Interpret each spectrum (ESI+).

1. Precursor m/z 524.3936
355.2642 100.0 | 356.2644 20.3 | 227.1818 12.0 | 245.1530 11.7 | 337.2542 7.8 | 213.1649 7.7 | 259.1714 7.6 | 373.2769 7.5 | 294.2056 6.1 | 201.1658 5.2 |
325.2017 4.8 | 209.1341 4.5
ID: Assigned ions: 325.2017 C18H29O5+, 294.2056 C17H28NO3+, 245.1530 C16H21O2+. Tentative composition C30H54NO6+. Much of the strong signal is not assigned to this ion. Eluted at 2.1 min.

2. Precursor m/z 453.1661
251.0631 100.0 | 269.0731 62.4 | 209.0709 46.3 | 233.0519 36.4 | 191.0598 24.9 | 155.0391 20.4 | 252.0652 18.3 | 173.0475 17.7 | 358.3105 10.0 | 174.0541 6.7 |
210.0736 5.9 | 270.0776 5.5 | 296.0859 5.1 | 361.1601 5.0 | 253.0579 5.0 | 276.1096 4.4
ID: Candidate ion formulas, none certain: C19H30N2NaO7S+, score 0.15. Eluted at 2.2 min.

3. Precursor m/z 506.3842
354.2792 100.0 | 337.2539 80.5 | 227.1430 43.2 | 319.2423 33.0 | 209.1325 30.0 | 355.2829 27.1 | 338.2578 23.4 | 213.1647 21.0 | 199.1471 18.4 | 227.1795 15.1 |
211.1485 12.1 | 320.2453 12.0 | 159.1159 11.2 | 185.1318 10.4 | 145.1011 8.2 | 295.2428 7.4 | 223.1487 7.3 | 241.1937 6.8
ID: Main product ions: 227.1795 C17H23+, 227.1430 C16H19O+, 211.1485 C16H19+, 209.1325 C16H17+, 199.1471 C15H19+, 159.1159 C12H15+. Composition C30H52NO5+; not identified further. Eluted at 2.7 min.

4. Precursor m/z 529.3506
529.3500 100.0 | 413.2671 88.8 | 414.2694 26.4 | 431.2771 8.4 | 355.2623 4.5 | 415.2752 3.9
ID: Peaks explained: 413.2671 C24H38NaO4+, 355.2623 C24H35O2+. [M+Na]+ of C30H50O6; a weak lead is CCCCCC(=O)OC1CCC2(C)C(C1)CC(O)C1C2CC(O)C2(C)C(C(C)CCC(=O)O)CCC12 or something close to it. Likely class: Steroids and steroid derivatives. (p = 0.52). Eluted at 3.0 min.
Possible structures for C30H50O6 [M+Na]+ (probability): CCCCCC(=O)OC1CCC2(C)C(C1)CC(O)C1C2CC(O)C2(C)C(C(C)CCC(=O)O)CCC12 27%; CCC(C)(C)C(=O)OC1CCC2(C)C(C1)CC(O)C1C2CC(O)C2(C)C(C(C)CCC(=O)O)CCC12 22%; none of these 51%

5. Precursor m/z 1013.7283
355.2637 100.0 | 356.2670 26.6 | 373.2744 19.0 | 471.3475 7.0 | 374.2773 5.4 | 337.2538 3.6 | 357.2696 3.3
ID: Likely formula C30H50O6 ([2M+H]+, ion C60H101O12+). Likely class: Steroids and steroid derivatives. Another ion of the same compound would help confirm this. (p = 0.87). Eluted at 3.1 min.

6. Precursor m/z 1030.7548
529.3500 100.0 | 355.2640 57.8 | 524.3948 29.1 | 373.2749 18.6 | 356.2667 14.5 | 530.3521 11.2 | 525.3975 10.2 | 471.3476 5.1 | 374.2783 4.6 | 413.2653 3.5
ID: Tentative composition C60H104NO12+. Another ion of the same compound would help confirm this. Much of the strong signal is not assigned to this ion. Eluted at 3.1 min.

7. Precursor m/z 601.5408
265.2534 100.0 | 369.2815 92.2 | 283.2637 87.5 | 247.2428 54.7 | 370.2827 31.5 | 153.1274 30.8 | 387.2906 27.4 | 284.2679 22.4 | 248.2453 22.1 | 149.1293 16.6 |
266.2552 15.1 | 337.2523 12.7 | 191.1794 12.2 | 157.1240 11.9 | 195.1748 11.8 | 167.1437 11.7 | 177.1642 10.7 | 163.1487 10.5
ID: Fragment formulas: 283.2637 C18H35O2+, 265.2534 C18H33O+, 191.1794 C14H23+, 153.1274 C10H17O+. Tentative composition C36H73O6+. Eluted at 3.2 min.

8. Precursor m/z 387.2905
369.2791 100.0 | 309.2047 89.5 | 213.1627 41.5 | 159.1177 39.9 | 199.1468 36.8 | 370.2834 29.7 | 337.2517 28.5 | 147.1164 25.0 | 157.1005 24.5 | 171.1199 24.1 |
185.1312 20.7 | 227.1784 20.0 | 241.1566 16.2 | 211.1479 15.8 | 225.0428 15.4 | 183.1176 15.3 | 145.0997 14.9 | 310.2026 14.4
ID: Precursor loses H2O to 369.2791. Assigned ions: 369.2791 C25H37O2+, 213.1627 C16H21+. Composition C25H39O3+; not identified further. Eluted at 3.3 min.

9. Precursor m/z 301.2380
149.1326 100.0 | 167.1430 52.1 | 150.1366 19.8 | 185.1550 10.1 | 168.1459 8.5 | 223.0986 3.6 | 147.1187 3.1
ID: Peaks explained: 167.1430 C11H19O+, 149.1326 C11H17+. Likely 3-hexanoyloxyundecanoic acid, CCCCCCCCC(CC(=O)O)OC(=O)CCCCC or a close isomer (C17H32O4, [M+H]+). (p = 0.71). Eluted at 3.7 min.
Possible structures for C17H32O4 [M+H]+ (probability): 3-hexanoyloxyundecanoic acid, CCCCCCCCC(CC(=O)O)OC(=O)CCCCC 71%; 5-hexanoyloxyundecanoic acid, CCCCCCC(CCCC(=O)O)OC(=O)CCCCC 3%; none of these 26%

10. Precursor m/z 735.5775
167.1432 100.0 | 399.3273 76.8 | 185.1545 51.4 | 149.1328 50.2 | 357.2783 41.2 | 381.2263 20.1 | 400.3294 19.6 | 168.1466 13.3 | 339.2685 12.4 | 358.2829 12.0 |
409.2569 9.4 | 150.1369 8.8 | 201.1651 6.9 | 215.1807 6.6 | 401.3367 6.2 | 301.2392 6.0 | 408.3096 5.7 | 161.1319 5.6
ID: By mass alone: 167.1432 C11H19O+, 161.1319 C12H17+, 149.1328 C11H17+. Eluted at 3.7 min.

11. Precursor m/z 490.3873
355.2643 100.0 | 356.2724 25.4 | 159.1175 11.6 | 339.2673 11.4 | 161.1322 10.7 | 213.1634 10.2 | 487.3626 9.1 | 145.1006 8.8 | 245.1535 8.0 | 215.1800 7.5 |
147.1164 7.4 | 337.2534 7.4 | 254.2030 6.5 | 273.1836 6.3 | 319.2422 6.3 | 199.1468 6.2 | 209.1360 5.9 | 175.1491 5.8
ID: By mass alone: 161.1322 C12H17+, 147.1164 C11H15+, 145.1006 C11H13+. Eluted at 3.9 min.

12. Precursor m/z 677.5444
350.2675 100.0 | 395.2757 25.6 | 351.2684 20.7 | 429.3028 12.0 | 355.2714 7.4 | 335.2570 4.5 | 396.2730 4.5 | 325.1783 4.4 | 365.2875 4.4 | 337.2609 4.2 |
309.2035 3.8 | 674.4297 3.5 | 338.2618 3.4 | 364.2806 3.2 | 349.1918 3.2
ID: Tentative composition C38H74N2NaO6+. Another ion of the same compound would help confirm this. (p = 0.54). Eluted at 3.9 min.

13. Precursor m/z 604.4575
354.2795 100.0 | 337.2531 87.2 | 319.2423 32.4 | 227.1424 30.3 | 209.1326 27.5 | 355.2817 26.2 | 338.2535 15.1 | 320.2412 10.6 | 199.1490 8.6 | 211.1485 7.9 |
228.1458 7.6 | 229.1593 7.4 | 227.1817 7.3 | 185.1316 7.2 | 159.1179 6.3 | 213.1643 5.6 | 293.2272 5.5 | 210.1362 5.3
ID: Peaks explained: 354.2795 C24H36NO+, 319.2423 C24H31+, 227.1424 C16H19O+, 209.1326 C16H17+. Tentative composition C36H62NO6+. (p = 0.70). Eluted at 3.9 min.

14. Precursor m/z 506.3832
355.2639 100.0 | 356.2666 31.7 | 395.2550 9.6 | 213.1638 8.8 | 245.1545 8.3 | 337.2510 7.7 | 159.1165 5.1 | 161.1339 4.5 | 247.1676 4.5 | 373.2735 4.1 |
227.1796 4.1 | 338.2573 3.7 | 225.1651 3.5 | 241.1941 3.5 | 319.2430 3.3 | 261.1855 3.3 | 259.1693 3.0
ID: Tentative composition C30H52NO5+. Another ion of the same compound would help confirm this. Much of the strong signal is not assigned to this ion. Eluted at 3.9 min.

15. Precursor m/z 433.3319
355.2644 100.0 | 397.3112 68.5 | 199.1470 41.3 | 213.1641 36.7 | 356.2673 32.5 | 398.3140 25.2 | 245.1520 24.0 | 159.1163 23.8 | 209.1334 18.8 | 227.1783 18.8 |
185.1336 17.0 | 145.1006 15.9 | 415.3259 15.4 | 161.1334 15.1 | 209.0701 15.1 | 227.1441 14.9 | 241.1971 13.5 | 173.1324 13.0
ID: Precursor loses 2 H2O to 397.3112. Main product ions: 397.3112 C27H41O2+, 213.1641 C16H21+, 199.1470 C15H19+. Composition C27H45O4+; not identified further. (p = 0.98). Eluted at 4.0 min.
Possible structures for C27H46O5 [M+H-H2O]+ (probability): CC(C)OC(=O)CCC(C)C1CCC2C3C(O)CC4CC(O)CCC4(C)C3CC(O)C12C 39%; CCCOC(=O)CCC(C)C1CCC2C3C(O)CC4CC(O)CCC4(C)C3CC(O)C12C 12%; CC(C)OC1CC2CC(O)CCC2(C)C2CC(O)C3(C)C(C(C)CCC(=O)O)CCC3C12 4%; CC(C)OC1CCC2(C)C(C1)CC(O)C1C2CC(O)C2(C)C(C(C)CCC(=O)O)CCC12 4%; none of these 41%

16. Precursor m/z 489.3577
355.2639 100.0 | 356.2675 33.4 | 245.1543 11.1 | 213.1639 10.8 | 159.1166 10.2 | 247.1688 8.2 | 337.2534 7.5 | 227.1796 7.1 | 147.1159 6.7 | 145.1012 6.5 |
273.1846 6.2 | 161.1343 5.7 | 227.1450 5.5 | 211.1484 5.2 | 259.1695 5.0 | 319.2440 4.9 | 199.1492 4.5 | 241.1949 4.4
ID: Fragment formulas: 355.2639 C24H35O2+, 245.1543 C16H21O2+, 213.1639 C16H21+, 159.1166 C12H15+. [M+H-H2O]+ of C30H50O6; a weak lead is CCCCCC(=O)OC1CCC2(C)C(C1)CC(O)C1C2CC(O)C2(C)C(C(C)CCC(=O)O)CCC12 or something close to it. (p = 0.50). Eluted at 4.0 min.
Possible structures for C30H50O6 [M+H-H2O]+ (probability): CCCCCC(=O)OC1CCC2(C)C(C1)CC(O)C1C2CC(O)C2(C)C(C(C)CCC(=O)O)CCC12 7%; CCC(C)(C)C(=O)OC1CCC2(C)C(C1)CC(O)C1C2CC(O)C2(C)C(C(C)CCC(=O)O)CCC12 6%; none of these 87%

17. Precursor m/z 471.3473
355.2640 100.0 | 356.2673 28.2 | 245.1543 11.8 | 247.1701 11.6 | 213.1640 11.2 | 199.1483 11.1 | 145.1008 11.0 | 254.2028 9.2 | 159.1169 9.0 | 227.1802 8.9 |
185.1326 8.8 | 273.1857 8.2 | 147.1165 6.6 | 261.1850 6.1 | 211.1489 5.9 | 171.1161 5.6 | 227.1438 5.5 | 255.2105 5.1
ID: Fragment formulas: 355.2640 C24H35O2+, 245.1543 C16H21O2+. [M+H-2H2O]+ of C30H50O6; a weak lead is CCCCCC(=O)OC1CCC2(C)C(C1)CC(O)C1C2CC(O)C2(C)C(C(C)CCC(=O)O)CCC12 or something close to it. (p = 0.50). Eluted at 4.2 min.
Possible structures for C30H50O6 [M+H-2H2O]+ (probability): CCCCCC(=O)OC1CCC2(C)C(C1)CC(O)C1C2CC(O)C2(C)C(C(C)CCC(=O)O)CCC12 6%; CCC(C)(C)C(=O)OC1CCC2(C)C(C1)CC(O)C1C2CC(O)C2(C)C(C(C)CCC(=O)O)CCC12 6%; none of these 88%

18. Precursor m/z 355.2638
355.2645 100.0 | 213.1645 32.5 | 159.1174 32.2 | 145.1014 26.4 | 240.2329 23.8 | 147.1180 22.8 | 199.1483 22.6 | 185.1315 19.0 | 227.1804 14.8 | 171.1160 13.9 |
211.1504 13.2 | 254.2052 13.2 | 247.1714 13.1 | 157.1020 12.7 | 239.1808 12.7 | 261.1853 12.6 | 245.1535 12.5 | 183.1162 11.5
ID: Main product ions: 159.1174 C12H15+, 145.1014 C11H13+. Composition C24H35O2+; not identified further. May be an in-source fragment. Eluted at 4.3 min.

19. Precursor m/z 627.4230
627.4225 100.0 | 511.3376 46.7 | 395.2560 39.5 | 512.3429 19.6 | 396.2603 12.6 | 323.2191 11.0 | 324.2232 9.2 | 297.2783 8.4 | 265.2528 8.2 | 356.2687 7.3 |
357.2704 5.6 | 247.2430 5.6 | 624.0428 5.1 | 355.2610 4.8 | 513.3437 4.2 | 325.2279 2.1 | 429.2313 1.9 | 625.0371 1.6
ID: Fragments: 511.3376 C30H48NaO5+, 395.2560 C24H36NaO3+, 323.2191 C17H32NaO4+, 297.2783 C19H37O2+. Likely formula C36H60O7 ([M+Na]+, ion C36H60NaO7+). (p = 0.86). Eluted at 4.3 min.

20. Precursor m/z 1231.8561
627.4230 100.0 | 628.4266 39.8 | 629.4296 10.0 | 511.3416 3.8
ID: Composition C72H120NaO14+; not identified further. Another ion of the same compound would help confirm this. Much of the strong signal is not assigned to this ion. Eluted at 4.3 min.

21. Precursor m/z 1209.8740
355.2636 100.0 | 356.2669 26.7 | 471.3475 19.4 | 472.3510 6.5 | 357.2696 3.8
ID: Likely formula C36H60O7 ([2M+H]+, ion C72H121O14+). Another ion of the same compound would help confirm this. (p = 0.78). Eluted at 4.4 min.

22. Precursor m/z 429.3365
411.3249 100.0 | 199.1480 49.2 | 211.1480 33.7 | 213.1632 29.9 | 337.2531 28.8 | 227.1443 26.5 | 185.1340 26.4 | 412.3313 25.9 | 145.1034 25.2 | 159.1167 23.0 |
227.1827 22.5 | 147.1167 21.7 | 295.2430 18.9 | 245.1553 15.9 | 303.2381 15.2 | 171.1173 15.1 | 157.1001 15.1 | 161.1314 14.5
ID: Precursor loses H2O to 411.3249. Assigned ions: 411.3249 C28H43O2+, 199.1480 C15H19+. [M+H-2H2O]+ of C28H48O5; a weak lead is CC(C)COC(=O)CCC(C)C1CCC2C3C(O)CC4CC(O)CCC4(C)C3CC(O)C12C or something close to it. (p = 0.50). Eluted at 4.4 min.
Possible structures for C28H48O5 [M+H-2H2O]+ (probability): CC(C)COC(=O)CCC(C)C1CCC2C3C(O)CC4CC(O)CCC4(C)C3CC(O)C12C 13%; CC(CCC(=O)OC(C)(C)C)C1CCC2C3C(O)CC4CC(O)CCC4(C)C3CC(O)C12C 10%; CCC(C)OC(=O)CCC(C)C1CCC2C3C(O)CC4CC(O)CCC4(C)C3CC(O)C12C 7%; CCCCOC(=O)CCC(C)C1CCC2C3C(O)CC4CC(O)CCC4(C)C3CC(O)C12C 6%; none of these 64%

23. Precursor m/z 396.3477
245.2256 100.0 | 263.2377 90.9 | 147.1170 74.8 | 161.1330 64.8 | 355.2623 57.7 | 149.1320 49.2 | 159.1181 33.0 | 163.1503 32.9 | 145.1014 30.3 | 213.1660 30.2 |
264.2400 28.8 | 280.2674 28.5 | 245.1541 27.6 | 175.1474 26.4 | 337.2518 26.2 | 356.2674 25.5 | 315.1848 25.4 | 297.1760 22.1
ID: Fragments: 263.2377 C18H31O+, 161.1330 C12H17+, 149.1320 C11H17+, 147.1170 C11H15+. Tentative composition C24H46NO3+. Eluted at 4.6 min.

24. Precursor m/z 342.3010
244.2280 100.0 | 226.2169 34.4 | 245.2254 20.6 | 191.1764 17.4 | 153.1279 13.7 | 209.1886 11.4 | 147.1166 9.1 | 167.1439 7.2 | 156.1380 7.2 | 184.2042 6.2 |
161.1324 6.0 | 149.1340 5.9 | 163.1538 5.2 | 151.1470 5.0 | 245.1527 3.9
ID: Fragments: 245.2254 C18H29+, 226.2169 C14H28NO+. Likely formula C20H39NO3 ([M+H]+, ion C20H40NO3+). Eluted at 4.7 min.

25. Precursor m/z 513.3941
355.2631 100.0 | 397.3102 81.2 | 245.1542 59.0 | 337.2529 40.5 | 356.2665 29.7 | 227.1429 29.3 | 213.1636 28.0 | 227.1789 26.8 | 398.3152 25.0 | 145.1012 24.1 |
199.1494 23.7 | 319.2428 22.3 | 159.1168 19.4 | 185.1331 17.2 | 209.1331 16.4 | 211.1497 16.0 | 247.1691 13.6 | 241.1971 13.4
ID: Assigned ions: 397.3102 C27H41O2+, 355.2631 C24H35O2+, 245.1542 C16H21O2+. [M+H-2H2O]+ of C33H56O6; a weak lead is CCCCCCCCC(=O)OC1CCC2(C)C(C1)CC(O)C1C2CC(O)C2(C)C(C(C)CCC(=O)O)CCC12 or something close to it. (p = 0.50). Eluted at 4.8 min.
Possible structures for C33H56O6 [M+H-2H2O]+ (probability): CCCCCCCCC(=O)OC1CCC2(C)C(C1)CC(O)C1C2CC(O)C2(C)C(C(C)CCC(=O)O)CCC12 19%; CCC(C)C(=O)OC1CCC2(C)C(C1)CC(O)C1C2CC(O)C2(C)C(C(C)CCC(=O)OC(C)(C)C)CCC12 3%; none of these 78%

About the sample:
Mass spectrometer: maXis
Preparation in this study: Chemically synthesized acyl ester mixtures; LC-MS/MS on Bruker maXis HD Q-ToF, Kinetex polar C18 column, water/acetonitrile with 0.1% formic acid gradient, positive mode.
This injection: method: LC-MS/MS, maXis Q-ToF, positive mode; run type: standard; material: synthetic acyl ester mixture with fatty acid C6:0
Study: Synthetic mixtures of acyl esters
